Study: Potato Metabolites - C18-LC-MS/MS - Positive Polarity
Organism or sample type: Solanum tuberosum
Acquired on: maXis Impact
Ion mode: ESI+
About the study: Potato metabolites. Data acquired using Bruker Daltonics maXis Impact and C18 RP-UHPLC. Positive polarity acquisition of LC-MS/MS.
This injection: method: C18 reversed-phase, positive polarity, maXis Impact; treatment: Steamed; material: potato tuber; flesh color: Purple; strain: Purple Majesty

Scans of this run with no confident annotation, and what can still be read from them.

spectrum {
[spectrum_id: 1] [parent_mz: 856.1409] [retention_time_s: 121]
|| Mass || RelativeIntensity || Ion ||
|| 97.027 || 13 || C5H5O2+ ||
|| 112.051 || 100 ||  ||
|| 113.034 || 12 || C4H5N2O2+ ||
|| 113.062 || 17 ||  ||
|| 164.058 || 11 ||  ||
|| 208.072 || 13 ||  ||
|| 209.048 || 15 ||  ||
|| 211.054 || 10 ||  ||
|| 227.067 || 20 ||  ||
|| 231.167 || 9 ||  ||
|| 251.135 || 14 || C8H19N4O5+ ||
|| 251.161 || 11 ||  ||
|| 265.034 || 11 ||  ||
|| 273.121 || 18 ||  ||
|| 275.936 || 10 ||  ||
|| 307.034 || 15 ||  ||
|| 403.026 || 12 ||  ||
|| 420.084 || 9 ||  ||
|| 421.068 || 9 ||  ||
|| 476.124 || 9 ||  ||
|| 517.224 || 11 ||  ||
|| 532.109 || 14 ||  ||
|| 533.079 || 9 ||  ||
|| 545.088 || 10 ||  ||
|| 550.098 || 9 ||  ||
|| 559.141 || 9 ||  ||
|| 715.539 || 11 ||  ||
|| 856.136 || 16 || C27H36N7O21P2+ (precursor) ||
}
Ion formula probably C27H36N7O21P2+.
Chance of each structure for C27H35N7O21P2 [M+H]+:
  Nc1ccn(C2OC(OP(=O)(O)OP(=O)(OCCC3OC(n4ccc(=O)[nH]c4=O)C(O)C3O)OCC3OC(n4ccc(=O)[nH]c4=O)C(O)C3O)C(O)C2O)c(=O)n1 0.32
  Nc1ccn(C2OC(COP(=O)(O)OC3C(CO)OC(n4ccc(=O)[nH]c4=O)C3O)C(OP(=O)(O)OCC3OC(n4ccc(=O)[nH]c4=O)C(O)C3O)C2O)c(=O)n1 0.12
  Nc1ccn(C2OC(COP(=O)(O)OC(C3OC(n4ccc(=O)[nH]c4=O)C(O)C3O)P(=O)(O)OCC3OC(n4ccc(=O)[nH]c4=O)C(O)C3O)C(O)C2O)c(=O)n1 0.10
  other 0.46

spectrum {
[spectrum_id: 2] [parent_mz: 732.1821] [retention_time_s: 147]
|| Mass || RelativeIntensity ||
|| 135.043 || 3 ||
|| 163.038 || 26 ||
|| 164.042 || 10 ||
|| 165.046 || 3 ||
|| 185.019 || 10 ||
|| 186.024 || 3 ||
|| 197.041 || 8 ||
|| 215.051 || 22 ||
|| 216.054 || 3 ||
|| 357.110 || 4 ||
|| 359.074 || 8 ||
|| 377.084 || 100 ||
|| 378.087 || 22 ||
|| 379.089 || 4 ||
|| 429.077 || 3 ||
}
Composition C32H36NaO18+; not identified further. What was isolated is the M+1 isotope of that ion.

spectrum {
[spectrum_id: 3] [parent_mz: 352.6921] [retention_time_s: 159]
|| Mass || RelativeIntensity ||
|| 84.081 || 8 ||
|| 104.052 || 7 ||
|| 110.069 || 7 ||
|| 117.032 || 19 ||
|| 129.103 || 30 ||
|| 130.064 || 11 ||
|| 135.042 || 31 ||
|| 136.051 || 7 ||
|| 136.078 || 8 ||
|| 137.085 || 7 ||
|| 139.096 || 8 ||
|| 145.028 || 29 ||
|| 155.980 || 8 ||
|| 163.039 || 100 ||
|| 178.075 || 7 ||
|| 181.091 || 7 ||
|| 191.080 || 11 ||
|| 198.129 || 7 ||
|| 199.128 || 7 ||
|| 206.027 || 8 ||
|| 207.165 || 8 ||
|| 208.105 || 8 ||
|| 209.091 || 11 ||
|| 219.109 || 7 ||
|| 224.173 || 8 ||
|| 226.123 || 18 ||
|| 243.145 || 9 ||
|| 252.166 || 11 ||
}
Small ions: 129.103 C6H13N2O+, 84.081 C5H10N+.

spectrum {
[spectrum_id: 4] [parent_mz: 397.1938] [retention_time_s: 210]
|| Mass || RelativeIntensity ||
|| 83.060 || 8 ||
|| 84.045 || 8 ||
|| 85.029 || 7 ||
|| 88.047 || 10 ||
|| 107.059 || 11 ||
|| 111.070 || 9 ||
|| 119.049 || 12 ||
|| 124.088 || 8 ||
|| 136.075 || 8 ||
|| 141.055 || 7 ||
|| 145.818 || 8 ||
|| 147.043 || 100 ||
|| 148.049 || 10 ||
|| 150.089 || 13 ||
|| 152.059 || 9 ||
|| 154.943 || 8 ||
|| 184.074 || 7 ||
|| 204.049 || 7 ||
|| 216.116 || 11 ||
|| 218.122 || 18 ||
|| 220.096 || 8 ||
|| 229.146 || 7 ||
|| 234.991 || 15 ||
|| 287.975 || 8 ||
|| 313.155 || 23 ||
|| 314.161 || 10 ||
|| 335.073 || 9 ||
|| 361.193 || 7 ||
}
Small ions: 85.029 C4H5O2+, 84.045 C4H6NO+, 83.060 C4H7N2+.

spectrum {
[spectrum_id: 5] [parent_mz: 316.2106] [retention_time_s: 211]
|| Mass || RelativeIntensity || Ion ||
|| 61.024 || 9 ||  ||
|| 84.082 || 7 ||  ||
|| 94.040 || 7 ||  ||
|| 97.031 || 13 ||  ||
|| 99.045 || 13 ||  ||
|| 102.092 || 9 ||  ||
|| 107.048 || 7 || C7H7O+ ||
|| 110.075 || 8 ||  ||
|| 115.039 || 20 || C5H7O3+ ||
|| 120.080 || 14 || C8H10N+ ||
|| 123.056 || 9 ||  ||
|| 123.120 || 8 ||  ||
|| 135.029 || 23 || C4H7O5+ ||
|| 136.061 || 35 || C4H10NO4+ ||
|| 144.062 || 8 ||  ||
|| 152.055 || 37 || C4H10NO5+ ||
|| 153.045 || 9 ||  ||
|| 153.059 || 13 ||  ||
|| 159.065 || 44 || C7H11O4+ ||
|| 160.069 || 7 ||  ||
|| 166.061 || 7 ||  ||
|| 176.090 || 7 || C7H14NO4+ ||
|| 184.177 || 7 ||  ||
|| 185.048 || 12 ||  ||
|| 216.122 || 100 || C10H18NO4+ ||
|| 217.125 || 11 ||  ||
|| 242.132 || 9 ||  ||
|| 316.210 || 18 || C16H30NO5+ (precursor) ||
}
C16H30NO5+; most likely C16H29NO5 as [M+H]+. No structure assigned.
Chance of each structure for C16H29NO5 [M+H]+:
  COC(=O)CCC(=O)OCCN1C(C)(C)CC(O)CC1(C)C 0.39
  C=C(CC(=O)OC)OOCCN1C(C)(C)CC(O)CC1(C)C 0.14
  COC(=O)CCC(=O)OCCN1C(C)(C)CCC(O)C1(C)C 0.04
  other 0.43

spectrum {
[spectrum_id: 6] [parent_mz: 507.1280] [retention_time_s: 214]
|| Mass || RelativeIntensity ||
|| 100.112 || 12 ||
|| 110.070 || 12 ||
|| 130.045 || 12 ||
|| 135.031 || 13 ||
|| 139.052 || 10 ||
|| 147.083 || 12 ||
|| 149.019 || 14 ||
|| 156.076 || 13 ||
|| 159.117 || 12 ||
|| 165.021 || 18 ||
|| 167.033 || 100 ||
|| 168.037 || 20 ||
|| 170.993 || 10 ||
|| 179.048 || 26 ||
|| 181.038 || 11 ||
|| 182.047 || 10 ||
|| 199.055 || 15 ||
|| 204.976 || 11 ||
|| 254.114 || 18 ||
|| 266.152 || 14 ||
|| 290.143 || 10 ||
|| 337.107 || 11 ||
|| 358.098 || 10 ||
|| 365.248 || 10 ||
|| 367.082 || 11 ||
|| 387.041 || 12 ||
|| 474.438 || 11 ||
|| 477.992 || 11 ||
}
Small ions: 159.117 C12H15+, 100.112 C6H14N+.

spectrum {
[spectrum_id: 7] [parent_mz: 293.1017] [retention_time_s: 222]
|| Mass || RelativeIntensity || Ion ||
|| 82.984 || 3 ||  ||
|| 84.045 || 3 ||  ||
|| 84.079 || 4 ||  ||
|| 91.053 || 9 || C7H7+ ||
|| 92.013 || 3 ||  ||
|| 92.057 || 4 ||  ||
|| 100.023 || 3 ||  ||
|| 110.067 || 3 ||  ||
|| 111.047 || 3 ||  ||
|| 119.048 || 59 || C8H7O+ ||
|| 120.050 || 6 ||  ||
|| 120.075 || 3 ||  ||
|| 129.097 || 4 ||  ||
|| 129.124 || 2 ||  ||
|| 130.095 || 4 ||  ||
|| 134.055 || 2 ||  ||
|| 142.051 || 2 ||  ||
|| 142.089 || 4 ||  ||
|| 147.043 || 100 || C9H7O2+ ||
|| 148.046 || 13 ||  ||
|| 149.059 || 3 ||  ||
|| 188.088 || 3 ||  ||
|| 191.093 || 3 ||  ||
|| 206.122 || 2 ||  ||
|| 231.079 || 3 ||  ||
|| 260.105 || 4 ||  ||
|| 264.003 || 3 ||  ||
|| 274.111 || 4 ||  ||
}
Ion formula probably C15H17O6+. Possibly formed in the source.

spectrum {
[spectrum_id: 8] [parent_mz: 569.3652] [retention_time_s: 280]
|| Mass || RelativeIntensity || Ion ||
|| 86.098 || 12 ||  ||
|| 95.051 || 6 ||  ||
|| 96.044 || 6 || C5H6NO+ ||
|| 115.088 || 8 ||  ||
|| 127.047 || 7 ||  ||
|| 129.103 || 15 || C6H13N2O+ ||
|| 130.050 || 13 || C5H8NO3+ ||
|| 136.073 || 9 ||  ||
|| 143.116 || 6 ||  ||
|| 147.044 || 28 || C9H7O2+ ||
|| 147.076 || 22 || C5H11N2O3+ ||
|| 155.084 || 14 ||  ||
|| 177.100 || 6 ||  ||
|| 183.149 || 9 || C10H19N2O+ ||
|| 185.091 || 6 || C8H13N2O3+ ||
|| 185.165 || 28 || C10H21N2O+ ||
|| 186.167 || 9 ||  ||
|| 190.062 || 8 ||  ||
|| 209.087 || 8 || C5H13N4O5+ ||
|| 213.157 || 25 ||  ||
|| 227.103 || 11 ||  ||
|| 244.130 || 100 ||  ||
|| 245.129 || 25 || C14H17N2O2+ ||
|| 280.114 || 7 || C9H18N3O7+ ||
|| 293.099 || 8 ||  ||
|| 317.061 || 6 ||  ||
|| 318.077 || 7 ||  ||
|| 357.211 || 8 ||  ||
}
C27H49N6O7+; most likely C27H48N6O7 as [M+H]+. No structure assigned. Likely class: Polypeptides. This scan alone may not settle the call.

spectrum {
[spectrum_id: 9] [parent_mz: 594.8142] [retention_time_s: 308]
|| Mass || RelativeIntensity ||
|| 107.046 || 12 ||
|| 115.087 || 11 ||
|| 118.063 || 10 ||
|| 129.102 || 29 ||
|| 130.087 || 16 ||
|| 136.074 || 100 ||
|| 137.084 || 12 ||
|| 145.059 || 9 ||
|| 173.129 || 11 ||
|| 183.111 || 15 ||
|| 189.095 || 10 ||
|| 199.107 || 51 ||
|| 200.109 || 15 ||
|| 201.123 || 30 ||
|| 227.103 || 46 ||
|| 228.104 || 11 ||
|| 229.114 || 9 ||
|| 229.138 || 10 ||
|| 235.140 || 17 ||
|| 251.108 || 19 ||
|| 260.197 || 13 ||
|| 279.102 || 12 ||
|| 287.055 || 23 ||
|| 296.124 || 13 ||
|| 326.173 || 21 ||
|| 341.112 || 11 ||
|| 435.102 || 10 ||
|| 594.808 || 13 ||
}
Small ions: 115.087 C5H11N2O+.

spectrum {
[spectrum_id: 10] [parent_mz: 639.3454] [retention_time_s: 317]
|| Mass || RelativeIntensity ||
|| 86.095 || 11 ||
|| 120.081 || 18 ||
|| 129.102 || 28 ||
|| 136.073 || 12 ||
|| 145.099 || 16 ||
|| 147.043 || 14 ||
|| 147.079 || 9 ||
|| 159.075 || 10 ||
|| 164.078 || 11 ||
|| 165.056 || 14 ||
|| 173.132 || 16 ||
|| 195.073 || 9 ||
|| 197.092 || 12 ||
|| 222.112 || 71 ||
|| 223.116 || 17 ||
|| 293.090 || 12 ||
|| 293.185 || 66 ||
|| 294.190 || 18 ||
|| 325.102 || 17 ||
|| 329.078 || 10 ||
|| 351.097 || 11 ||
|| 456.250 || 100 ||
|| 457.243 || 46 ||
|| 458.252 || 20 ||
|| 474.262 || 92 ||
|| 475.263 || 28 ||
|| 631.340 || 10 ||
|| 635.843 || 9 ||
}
Small ions: 173.132 C13H17+, 120.081 C8H10N+. Often a marker: 120.081 (phenylalanine immonium); isomers are possible.

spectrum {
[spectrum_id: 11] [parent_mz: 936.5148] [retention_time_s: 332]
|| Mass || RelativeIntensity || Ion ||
|| 85.030 || 6 ||  ||
|| 127.037 || 9 ||  ||
|| 135.121 || 6 ||  ||
|| 145.048 || 12 || C6H9O4+ ||
|| 211.148 || 6 || C16H19+ ||
|| 213.162 || 12 || C16H21+ ||
|| 229.156 || 6 ||  ||
|| 253.196 || 32 || C19H25+ ||
|| 255.212 || 6 || C19H27+ ||
|| 271.205 || 13 || C19H27O+ ||
|| 283.245 || 8 ||  ||
|| 317.066 || 39 || C16H13O7+ ||
|| 318.067 || 9 ||  ||
|| 319.072 || 6 ||  ||
|| 379.297 || 9 || C27H39O+ ||
|| 397.309 || 27 || C27H41O2+ ||
|| 415.321 || 9 || C27H43O3+ ||
|| 433.258 || 12 || C25H37O6+ ||
|| 479.120 || 11 ||  ||
|| 559.362 || 6 || C33H51O7+ ||
|| 577.374 || 100 || C33H53O8+ ||
|| 578.377 || 32 ||  ||
|| 579.377 || 11 ||  ||
|| 739.424 || 24 || C39H63O13+ ||
|| 901.482 || 20 || C45H73O18+ (loss of H2O + NH3) ||
|| 902.483 || 10 || C45H74O18+• ||
|| 903.486 || 8 ||  ||
|| 933.168 || 6 ||  ||
}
[M+NH4]+ of C45H74O19; a weak lead is CC(CCC1(O)OC2CC3C4CC=C5CC(OC6OC(CO)C(O)C(O)C6OC6OC(CO)C(O)C(O)C6O)CCC5(C)C4CCC3(C)C2C1C)COC1OC(CO)C(O)C(O)C1O or something close to it. Likely class: Steroids and steroid derivatives.
Chance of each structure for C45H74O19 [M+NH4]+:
  CC(CCC1(O)OC2CC3C4CC=C5CC(OC6OC(CO)C(OC7OC(CO)C(O)C(O)C7O)C(O)C6O)CCC5(C)C4CCC3(C)C2C1C)COC1OC(CO)C(O)C(O)C1O 0.17
  Melongoside O, CC(CCC1(O)OC2CC3C4CC=C5CC(OC6OC(CO)C(O)C(OC7OC(CO)C(O)C(O)C7O)C6O)CCC5(C)C4CCC3(C)C2C1C)COC1OC(CO)C(O)C(O)C1O 0.13
  CC(CCC1(O)OC2CC3C4CC=C5CC(OC6OC(CO)C(O)C(O)C6OC6OC(CO)C(O)C(O)C6O)CCC5(C)C4CCC3(C)C2C1C)COC1OC(CO)C(O)C(O)C1O 0.11
  CC1=C(CCC(C)COC2OC(CO)C(O)C(O)C2O)OC2CC3C4CCC5CC(OC6OC(CO)C(O)C(O)C6OC6OC(CO)C(O)C(O)C6O)CCC5(C)C4CC(O)C3(C)C12 0.10
  CC(CO)CCC1(O)OC2CC3C4CC=C5CC(OC6OC(CO)C(OC7OC(CO)C(O)C(O)C7OC7OC(CO)C(O)C(O)C7O)C(O)C6O)CCC5(C)C4CCC3(C)C2C1C 0.05
  other 0.44

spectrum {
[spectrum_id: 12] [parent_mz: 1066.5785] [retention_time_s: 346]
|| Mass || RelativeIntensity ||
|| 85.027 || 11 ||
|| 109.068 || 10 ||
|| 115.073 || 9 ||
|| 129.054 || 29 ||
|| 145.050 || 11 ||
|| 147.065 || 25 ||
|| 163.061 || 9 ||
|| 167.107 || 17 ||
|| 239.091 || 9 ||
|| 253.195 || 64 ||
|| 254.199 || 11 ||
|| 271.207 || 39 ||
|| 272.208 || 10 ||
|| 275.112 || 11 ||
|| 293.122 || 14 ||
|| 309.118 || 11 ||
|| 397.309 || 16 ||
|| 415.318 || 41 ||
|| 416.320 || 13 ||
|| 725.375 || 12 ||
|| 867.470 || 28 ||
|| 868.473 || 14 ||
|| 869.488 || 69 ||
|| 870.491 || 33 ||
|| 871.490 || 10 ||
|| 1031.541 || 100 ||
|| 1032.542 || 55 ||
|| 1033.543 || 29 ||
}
Composition C51H86NO22+; not identified further. Likely class: Steroids and steroid derivatives. What was isolated is the M+2 isotope of that ion.

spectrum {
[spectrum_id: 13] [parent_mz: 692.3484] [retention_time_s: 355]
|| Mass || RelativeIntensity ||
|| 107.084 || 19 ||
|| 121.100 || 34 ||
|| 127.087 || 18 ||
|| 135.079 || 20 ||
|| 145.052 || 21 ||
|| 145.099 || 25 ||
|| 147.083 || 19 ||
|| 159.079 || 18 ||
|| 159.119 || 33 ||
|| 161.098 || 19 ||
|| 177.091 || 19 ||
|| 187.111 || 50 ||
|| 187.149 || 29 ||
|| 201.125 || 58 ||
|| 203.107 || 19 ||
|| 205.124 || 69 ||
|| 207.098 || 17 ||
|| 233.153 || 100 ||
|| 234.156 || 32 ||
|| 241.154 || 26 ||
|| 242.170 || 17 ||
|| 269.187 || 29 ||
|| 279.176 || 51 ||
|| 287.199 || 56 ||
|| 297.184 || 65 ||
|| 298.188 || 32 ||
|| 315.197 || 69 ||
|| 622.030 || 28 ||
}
Composition C32H54NO15+; not identified further.

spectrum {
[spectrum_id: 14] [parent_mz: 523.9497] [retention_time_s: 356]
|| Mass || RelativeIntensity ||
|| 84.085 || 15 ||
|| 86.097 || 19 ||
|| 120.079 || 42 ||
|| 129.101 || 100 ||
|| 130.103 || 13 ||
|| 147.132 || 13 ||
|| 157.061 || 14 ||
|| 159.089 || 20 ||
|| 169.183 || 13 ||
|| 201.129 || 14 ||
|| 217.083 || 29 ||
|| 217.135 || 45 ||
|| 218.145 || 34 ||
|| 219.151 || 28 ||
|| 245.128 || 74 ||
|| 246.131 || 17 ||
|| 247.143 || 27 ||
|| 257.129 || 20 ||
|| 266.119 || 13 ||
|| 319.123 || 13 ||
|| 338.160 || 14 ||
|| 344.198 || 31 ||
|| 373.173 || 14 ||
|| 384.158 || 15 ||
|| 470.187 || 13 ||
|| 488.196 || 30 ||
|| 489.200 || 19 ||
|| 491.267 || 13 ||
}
Small ions: 86.097 C5H12N+. Often a marker: 86.097 (leucine or isoleucine immonium); isomers are possible.

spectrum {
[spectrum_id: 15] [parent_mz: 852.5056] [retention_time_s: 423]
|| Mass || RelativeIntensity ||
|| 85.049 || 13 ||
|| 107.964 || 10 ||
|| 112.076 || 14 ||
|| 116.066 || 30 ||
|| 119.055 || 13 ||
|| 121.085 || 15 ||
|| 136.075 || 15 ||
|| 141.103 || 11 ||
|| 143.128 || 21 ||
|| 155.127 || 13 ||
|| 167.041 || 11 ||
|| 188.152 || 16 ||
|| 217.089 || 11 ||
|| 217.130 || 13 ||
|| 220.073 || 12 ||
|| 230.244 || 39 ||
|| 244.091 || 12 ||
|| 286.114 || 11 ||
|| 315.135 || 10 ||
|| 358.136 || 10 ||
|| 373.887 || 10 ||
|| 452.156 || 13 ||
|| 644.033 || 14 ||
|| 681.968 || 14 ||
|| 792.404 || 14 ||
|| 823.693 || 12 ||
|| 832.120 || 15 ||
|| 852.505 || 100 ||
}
Small ions: 143.128 C6H15N4+, 141.103 C7H13N2O+, 121.085 C5H13O3+, 112.076 C6H10NO+.
